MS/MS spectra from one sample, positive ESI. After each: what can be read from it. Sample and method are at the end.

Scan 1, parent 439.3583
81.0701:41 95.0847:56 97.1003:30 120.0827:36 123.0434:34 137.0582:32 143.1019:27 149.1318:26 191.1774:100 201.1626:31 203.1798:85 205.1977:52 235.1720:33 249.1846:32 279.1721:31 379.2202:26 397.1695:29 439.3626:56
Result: Low-mass fragments fit 149.1318 C11H17+, 97.1003 C7H13+, 95.0847 C7H11+, 81.0701 C6H9+. It comes off at 3.4 min.

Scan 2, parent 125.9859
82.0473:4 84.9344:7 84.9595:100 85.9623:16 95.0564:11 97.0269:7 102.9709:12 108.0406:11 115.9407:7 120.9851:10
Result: Likely calcium adduct ion: CaC3H4NO2+. Confidence 0.65. It comes off at 3.4 min.

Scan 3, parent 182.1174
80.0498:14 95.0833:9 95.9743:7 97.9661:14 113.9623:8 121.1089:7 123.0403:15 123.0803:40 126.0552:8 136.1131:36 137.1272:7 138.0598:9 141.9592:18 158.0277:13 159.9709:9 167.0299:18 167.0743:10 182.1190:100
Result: Neutral losses: C4H8 to 126.0552. Low-mass fragments fit 126.0552 C6H8NO2+, 80.0498 C5H6N+. It comes off at 3.5 min.

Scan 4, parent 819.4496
119.0862:4[C9H11+] 145.0543:5 194.0949:4 203.0569:5 251.1322:4 269.0708:5 281.0687:11 297.1880:4 299.0742:8 331.9407:5 343.0639:7 361.0751:51 362.0742:6 367.0647:5 379.0873:8[C14H19O12+] 408.4267:6 817.4321:5 819.4507:100[C42H68NaO14+ precursor]
Result: Ion C42H68NaO14+, likely [M+Na]+ of C42H68O14; structure open. Confidence 0.80. It comes off at 3.8 min.
Chance of each structure for C42H68O14 [M+Na]+: Soyasaponin III, CC1(C)CC(O)C2(C)CCC3(C)C(=CCC4C5(C)CCC(OC6OC(C(=O)O)C(O)C(O)C6OC6OC(CO)C(O)C(O)C6O)C(C)(CO)C5CCC43C)C2C1 (29%); CC1(C)CCC2(CO)C(O)CC3(C)C(=CCC4C5(C)CCC(OC6OC(C(=O)O)C(O)C(OC7OC(CO)C(O)C(O)C7O)C6O)C(C)(C)C5CCC43C)C2C1 (3%); none of these (68%)

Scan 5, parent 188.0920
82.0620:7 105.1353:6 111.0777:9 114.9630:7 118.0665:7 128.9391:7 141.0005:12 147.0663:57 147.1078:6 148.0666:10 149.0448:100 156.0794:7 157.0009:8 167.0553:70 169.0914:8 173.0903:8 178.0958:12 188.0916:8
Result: Likely siloxane background ion. This scan alone may not settle the call. Confidence 0.93. It comes off at 3.9 min.

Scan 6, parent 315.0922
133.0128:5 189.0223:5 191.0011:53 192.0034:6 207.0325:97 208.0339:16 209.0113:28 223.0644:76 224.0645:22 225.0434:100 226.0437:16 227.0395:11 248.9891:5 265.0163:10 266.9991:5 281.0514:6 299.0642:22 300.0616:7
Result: Likely siloxane background ion. Confidence 0.95. It comes off at 4.5 min.

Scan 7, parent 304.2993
91.0540:100[C7H7+] 92.0571:11 95.0489:8 95.0875:10 106.0278:9 123.1137:7 161.0292:7 165.1075:7 187.0327:8 206.9863:7 211.1481:8 212.2377:15[C14H30N+] 223.0187:9 240.1382:10 260.7216:8 292.9098:13 302.3054:14 304.2988:84[C21H38N+ precursor]
Result: [M]+ of C21H38N; a weak lead is Benzododecinium, CCCCCCCCCCCC[N+](C)(C)Cc1ccccc1 or something close to it. Likely class: Benzene and substituted derivatives. Confidence 0.57. It comes off at 4.7 min.
Chance of each structure for C21H38N [M]+: Benzododecinium, CCCCCCCCCCCC[N+](C)(C)Cc1ccccc1 (57%); none of these (43%)

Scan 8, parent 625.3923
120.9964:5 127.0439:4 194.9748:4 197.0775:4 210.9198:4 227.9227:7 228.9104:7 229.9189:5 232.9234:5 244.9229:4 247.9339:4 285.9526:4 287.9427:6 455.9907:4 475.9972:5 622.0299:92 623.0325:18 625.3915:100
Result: Tentative composition C34H57O10+. This spectrum alone may not be enough to confirm it. Some main peaks are unassigned, so the spectrum may be mixed. It comes off at 5.1 min.

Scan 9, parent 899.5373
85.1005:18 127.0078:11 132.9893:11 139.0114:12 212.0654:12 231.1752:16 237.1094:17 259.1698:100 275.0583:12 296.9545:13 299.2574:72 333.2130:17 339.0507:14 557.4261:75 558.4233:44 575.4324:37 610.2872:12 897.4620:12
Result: Neutral losses: C12H20O10 to 575.4324. Low-mass fragments fit 85.1005 C6H13+. It comes off at 6.0 min.

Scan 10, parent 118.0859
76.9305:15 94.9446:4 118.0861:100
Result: Ion formula C5H12NO2+; adduct and structure open. This scan alone may not settle the call. It comes off at 7.9 min.

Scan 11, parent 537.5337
97.0644:3 109.1026:4 123.0406:4 253.1126:4 281.2969:24 282.2791:100[C18H36NO+] 283.2822:25 284.2473:3 295.1599:5 299.3073:56[C18H39N2O+] 300.3111:8 310.3105:4 355.0638:4 358.0789:4 369.1857:4 535.2739:4 535.4029:4 537.5367:27[C34H69N2O2+ precursor]
Result: Ion C34H69N2O2+, likely [M+H]+ of C34H68N2O2; structure open. This scan alone may not settle the call. Confidence 0.83. It comes off at 8.1 min.
Chance of each structure for C34H68N2O2 [M+H]+: N-[2-(hexadecanoylamino)ethyl]hexadecanamide, CCCCCCCCCCCCCCCC(=O)NCCNC(=O)CCCCCCCCCCCCCCC (16%); 2-hexyl-N-[2-(2-hexyldecanoylamino)ethyl]decanamide, CCCCCCCCC(CCCCCC)C(=O)NCCNC(=O)C(CCCCCC)CCCCCCCC (5%); none of these (79%)

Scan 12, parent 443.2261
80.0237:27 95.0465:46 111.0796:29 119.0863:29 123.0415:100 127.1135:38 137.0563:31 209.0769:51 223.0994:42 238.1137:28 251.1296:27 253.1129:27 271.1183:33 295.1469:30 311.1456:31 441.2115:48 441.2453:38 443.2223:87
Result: Low-mass fragments fit 119.0863 C9H11+, 80.0237 C3H2N3+. It comes off at 8.9 min.

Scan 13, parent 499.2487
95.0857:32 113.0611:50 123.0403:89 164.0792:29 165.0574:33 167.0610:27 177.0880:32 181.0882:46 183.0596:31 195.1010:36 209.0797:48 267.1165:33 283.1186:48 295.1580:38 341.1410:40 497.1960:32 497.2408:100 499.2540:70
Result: Low-mass fragments fit 95.0857 C7H11+. It comes off at 9.1 min.

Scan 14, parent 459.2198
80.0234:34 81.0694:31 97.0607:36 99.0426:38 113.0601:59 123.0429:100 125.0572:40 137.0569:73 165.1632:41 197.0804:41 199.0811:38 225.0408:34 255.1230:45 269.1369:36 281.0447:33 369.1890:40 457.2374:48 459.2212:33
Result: Low-mass fragments fit 165.1632 C12H21+, 113.0601 C6H9O2+, 81.0694 C6H9+, 80.0234 C3H2N3+. It comes off at 9.2 min.

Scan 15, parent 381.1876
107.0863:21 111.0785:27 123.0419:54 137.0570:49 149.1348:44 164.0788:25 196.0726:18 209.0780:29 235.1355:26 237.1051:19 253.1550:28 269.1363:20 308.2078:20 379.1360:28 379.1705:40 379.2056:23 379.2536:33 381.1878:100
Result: Tentative composition C18H30NaO7+. This spectrum alone may not be enough to confirm it. It comes off at 9.2 min.

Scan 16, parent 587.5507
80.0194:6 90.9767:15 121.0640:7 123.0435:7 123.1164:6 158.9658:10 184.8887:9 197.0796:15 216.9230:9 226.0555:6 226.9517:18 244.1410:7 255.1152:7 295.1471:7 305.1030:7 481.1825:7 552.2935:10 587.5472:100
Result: Ion formula C36H72N2NaO2+; adduct and structure open. This ion alone may not settle the call. It comes off at 10.0 min.

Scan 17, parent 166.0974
83.0590:30 103.0533:6 107.0487:22[C7H7O+] 108.0437:6[C6H6NO+] 119.9580:6 120.0806:11 121.0730:6 123.0972:10 124.0870:100[C6H10N3+] 124.1132:7 125.0838:17 126.0683:9 126.1028:12 138.0901:13 141.9761:7 148.0513:7 148.0874:51[C8H10N3+] 149.0820:24
Result: Tentative composition C8H12N3O+. Confidence 0.58. It comes off at 10.0 min.

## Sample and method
Source: Eggerthella lenta
Instrument: maXis
Preparation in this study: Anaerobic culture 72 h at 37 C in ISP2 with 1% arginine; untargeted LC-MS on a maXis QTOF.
Setting: anaerobic, 37 C
Time: 72 h
Strain: 22C
Method: maXis
Medium: ISP2 with 1% arginine
Project: UCSF E lenta cultures of 30 isolates
Tags: culture
Repository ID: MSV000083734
